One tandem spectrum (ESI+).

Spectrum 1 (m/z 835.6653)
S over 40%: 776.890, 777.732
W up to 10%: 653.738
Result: Composition C47H93N2NaO6P+; not identified further. A better scan would help confirm this. Some main peaks are unassigned, so the spectrum may be mixed. Retention 64.4 min.

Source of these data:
Source: Homo sapiens
Instrument: LTQ Orbitrap Velos
Preparation in this study: MPLEx chloroform/methanol extraction of cells; lipid (organic) phase dried and analysed by LC-MS/MS on an LTQ Orbitrap Velos, HSS T3 column, positive mode.
Time: 36 h
Material: primary lung fibroblasts
Treatment: icMERS-CoV infection
Method: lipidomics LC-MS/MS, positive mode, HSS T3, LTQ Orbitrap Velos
Data set: Primary human fibroblasts lipidome response to an icMERS coronavirus
MassIVE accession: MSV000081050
